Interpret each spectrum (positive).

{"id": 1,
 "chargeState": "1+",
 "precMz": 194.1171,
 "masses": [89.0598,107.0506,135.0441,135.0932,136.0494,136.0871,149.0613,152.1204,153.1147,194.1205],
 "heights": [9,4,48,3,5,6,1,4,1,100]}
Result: Precursor loses C3H9N to 135.0441. Fragments with one fitting formula: 89.0598 C4H9O2+. Often a marker: 89.0598 (polyethylene glycol unit); isomers are possible. Formula candidates: C11H16NO2+ 0.28. RT 6.3 min.

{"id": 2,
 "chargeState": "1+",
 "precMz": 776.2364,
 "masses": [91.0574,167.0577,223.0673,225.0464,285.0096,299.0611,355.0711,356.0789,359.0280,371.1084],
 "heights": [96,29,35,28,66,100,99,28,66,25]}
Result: Reads as siloxane background ion. (p = 0.95). RT 6.3 min.

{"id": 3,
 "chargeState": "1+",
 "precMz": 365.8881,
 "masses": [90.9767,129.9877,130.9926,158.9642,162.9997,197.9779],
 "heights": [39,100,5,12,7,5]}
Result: Reads as inorganic or metal-containing ion. (p = 0.80). RT 6.4 min.

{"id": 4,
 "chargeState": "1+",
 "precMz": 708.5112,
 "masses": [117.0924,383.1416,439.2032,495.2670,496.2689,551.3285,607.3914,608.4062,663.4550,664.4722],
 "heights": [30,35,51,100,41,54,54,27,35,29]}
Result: Precursor loses C2H7N to 663.4550. RT 6.4 min.

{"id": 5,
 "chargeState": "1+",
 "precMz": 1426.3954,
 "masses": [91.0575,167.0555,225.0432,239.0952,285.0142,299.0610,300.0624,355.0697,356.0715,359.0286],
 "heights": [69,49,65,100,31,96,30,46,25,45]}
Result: Reads as siloxane background ion. (p = 0.95). RT 6.4 min.

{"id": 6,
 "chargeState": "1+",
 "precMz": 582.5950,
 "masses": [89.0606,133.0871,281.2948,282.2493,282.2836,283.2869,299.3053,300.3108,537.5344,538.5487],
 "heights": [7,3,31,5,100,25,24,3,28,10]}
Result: Best ion formula, uncertain: C36H76N3O2+. RT 6.5 min.

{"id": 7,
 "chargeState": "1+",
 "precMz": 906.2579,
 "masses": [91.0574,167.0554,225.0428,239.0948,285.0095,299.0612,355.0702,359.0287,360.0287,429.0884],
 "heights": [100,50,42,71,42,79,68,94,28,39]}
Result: Reads as siloxane background ion. (p = 0.95). RT 6.5 min.

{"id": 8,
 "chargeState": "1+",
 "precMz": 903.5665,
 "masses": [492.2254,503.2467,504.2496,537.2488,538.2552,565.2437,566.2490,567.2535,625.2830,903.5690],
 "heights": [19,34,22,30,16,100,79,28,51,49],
 "label": ["C28H32N2O6+•","C32H31N4O2+","C29H34N3O5+","C32H33N4O4+","C29H36N3O7+","C33H33N4O5+","","","","precursor"]}
Result: Best ion formula, uncertain: C55H75N4O7+. (p = 0.58). RT 6.6 min.

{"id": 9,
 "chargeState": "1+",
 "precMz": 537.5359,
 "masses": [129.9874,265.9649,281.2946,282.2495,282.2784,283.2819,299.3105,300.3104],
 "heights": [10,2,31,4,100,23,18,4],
 "label": ["","","C18H37N2+","","C18H36NO+","","",""]}
Result: Best ion formula, uncertain: C34H69N2O2+. This spectrum alone may not be enough to confirm it. (p = 0.77). RT 6.6 min.
Ranked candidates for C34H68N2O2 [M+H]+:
N-[2-(hexadecanoylamino)ethyl]hexadecanamide, CCCCCCCCCCCCCCCC(=O)NCCNC(=O)CCCCCCCCCCCCCCC 48%
none of these 52%

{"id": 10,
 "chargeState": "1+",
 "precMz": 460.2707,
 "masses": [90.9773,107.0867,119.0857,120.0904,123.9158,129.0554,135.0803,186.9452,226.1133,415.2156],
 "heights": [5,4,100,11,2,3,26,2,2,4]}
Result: Fragments with one fitting formula: 119.0857 C9H11+. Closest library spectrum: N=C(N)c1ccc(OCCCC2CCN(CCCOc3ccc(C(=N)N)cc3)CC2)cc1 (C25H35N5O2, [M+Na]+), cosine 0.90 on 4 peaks; too weak to name it. RT 6.6 min.

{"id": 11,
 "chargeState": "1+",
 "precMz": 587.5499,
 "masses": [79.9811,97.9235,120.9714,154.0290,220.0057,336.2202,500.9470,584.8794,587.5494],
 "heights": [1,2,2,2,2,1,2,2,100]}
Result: Reads as inorganic or metal-containing ion. (p = 0.65). RT 6.6 min.

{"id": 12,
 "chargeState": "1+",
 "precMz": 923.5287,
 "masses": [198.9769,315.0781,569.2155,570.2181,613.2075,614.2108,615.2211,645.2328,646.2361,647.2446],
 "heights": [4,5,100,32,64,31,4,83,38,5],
 "label": ["","","","","C34H30N4NaO6+","","","","","C35H36N4NaO7+"]}
Result: Best ion formula, uncertain: C55H72N4NaO7+. Another ion of the same compound would help confirm this. (p = 0.68). RT 6.9 min.

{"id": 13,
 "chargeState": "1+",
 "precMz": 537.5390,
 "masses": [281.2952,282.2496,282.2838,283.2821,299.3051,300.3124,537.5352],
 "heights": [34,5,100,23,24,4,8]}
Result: Best ion formula, uncertain: C34H69N2O2+. A better scan would help confirm this. Much of the strong signal is not assigned to this ion. RT 7.0 min.

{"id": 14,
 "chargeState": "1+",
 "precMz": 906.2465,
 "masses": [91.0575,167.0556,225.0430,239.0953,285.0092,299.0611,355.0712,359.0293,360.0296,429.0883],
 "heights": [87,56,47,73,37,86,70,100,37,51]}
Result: Reads as siloxane background ion. (p = 0.95). RT 7.0 min.

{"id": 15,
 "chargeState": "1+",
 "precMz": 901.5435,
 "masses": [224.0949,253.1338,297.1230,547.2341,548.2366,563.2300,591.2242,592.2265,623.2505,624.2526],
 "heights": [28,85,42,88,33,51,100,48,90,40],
 "label": ["C14H12N2O+•","C16H17N2O+","C17H17N2O3+","C33H31N4O4+","","C33H31N4O5+","C34H31N4O6+","","C35H35N4O7+",""]}
Result: C55H73N4O7+; most likely C55H72N4O7 as [M+H]+. No structure assigned. Likely class: Tetrapyrroles and derivatives. (p = 0.76). RT 7.0 min.
Ranked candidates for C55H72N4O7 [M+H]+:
C=CC1=C(C)C2=NC1=CC1=NC(=C(CC)C1=CO)C=c1[nH]c3c(c1C)C(=O)C(O)(C(=O)OC)C=3C1=NC(=C2)C(C)C1CCC(=O)OCC=C(C)CCCC(C)CCCC(C)CCCC(C)C 26%
none of these 74%

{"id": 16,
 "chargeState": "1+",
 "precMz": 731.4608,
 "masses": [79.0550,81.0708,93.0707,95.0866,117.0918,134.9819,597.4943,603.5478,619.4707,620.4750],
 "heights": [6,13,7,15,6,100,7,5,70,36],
 "label": ["C6H7+","C6H9+","C7H9+","","C6H13O2+","CH5NaO4P+","","","",""]}
Result: C40H69NaO8P+; most likely C40H69O8P as [M+Na]+. No structure assigned. Likely class: Glycerophospholipids. A better scan would help confirm this. (p = 0.83). RT 7.0 min.
Ranked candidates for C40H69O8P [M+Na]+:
CCC=CCC=CCC=CCCCCCCCC(=O)OC(COC(=O)CCCCCCCC=CCC=CCCCCC)COP(=O)(O)OC 30%
CCC=CCC=CCC=CCCCCCCCCCC(=O)OC(COC(=O)CCCCCCCC=CCC=CCCC)COP(=O)(O)OC 9%
CCC=CCC=CCC=CCC=CCCCCCCCCC(=O)OC(COC(=O)CCCCCCCC=CCCCC)COP(=O)(O)OC 4%
CCC=CCC=CCC=CCCCCCC(=O)OC(COC(=O)CCCCCCCCCC=CCC=CCCCCC)COP(=O)(O)OC 4%
none of these 53%

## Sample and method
Source: Zea mays with Bacillus subtilis
MS platform: Q-Exactive
Preparation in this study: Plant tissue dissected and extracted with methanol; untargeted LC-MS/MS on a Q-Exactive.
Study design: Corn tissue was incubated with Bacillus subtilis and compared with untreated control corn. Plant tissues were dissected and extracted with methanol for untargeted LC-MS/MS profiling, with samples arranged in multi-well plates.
Material: corn plant tissue
Extract: methanol
Treatment: Bacillus subtilis inoculation
Data set: Corn-Bacillus Interaction V
